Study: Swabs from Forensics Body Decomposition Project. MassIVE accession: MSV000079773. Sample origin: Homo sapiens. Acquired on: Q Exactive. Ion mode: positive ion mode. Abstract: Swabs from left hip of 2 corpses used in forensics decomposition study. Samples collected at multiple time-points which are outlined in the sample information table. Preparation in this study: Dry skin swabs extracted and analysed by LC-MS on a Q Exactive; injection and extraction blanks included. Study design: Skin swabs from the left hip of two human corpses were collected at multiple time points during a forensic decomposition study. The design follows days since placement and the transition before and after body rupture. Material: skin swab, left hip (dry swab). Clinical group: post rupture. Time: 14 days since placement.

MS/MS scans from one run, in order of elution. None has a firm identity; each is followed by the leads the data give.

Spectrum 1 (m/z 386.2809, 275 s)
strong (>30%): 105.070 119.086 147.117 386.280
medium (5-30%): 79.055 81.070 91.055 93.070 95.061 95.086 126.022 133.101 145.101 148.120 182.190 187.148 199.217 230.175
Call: Tentative formulas, best first: C23H36N3O2+, score 0.74. The first would be C23H35N3O2 as [M+H]+. Assuming C23H36N3O2+: fragments: 199.217 C12H27N2+, 187.148 C14H19+, 182.190 C12H24N+, 147.117 C11H15+, 145.101 C11H13+, 119.086 C9H11+, 105.070 C8H9+, 95.086 C7H11+, 95.061 C5H7N2+, 93.070 C7H9+, 91.055 C7H7+, 81.070 C6H9+, 79.055 C6H7+. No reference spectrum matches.

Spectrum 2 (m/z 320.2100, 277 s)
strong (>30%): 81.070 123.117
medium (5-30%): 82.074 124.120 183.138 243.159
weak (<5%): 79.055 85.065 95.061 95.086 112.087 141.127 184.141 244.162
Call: Low-mass fragments fit 123.117 C9H15+, 81.070 C6H9+. No confident formula. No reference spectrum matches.

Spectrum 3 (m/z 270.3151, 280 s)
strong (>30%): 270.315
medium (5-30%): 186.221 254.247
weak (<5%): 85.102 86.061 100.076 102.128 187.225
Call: The ion is C18H40N+.
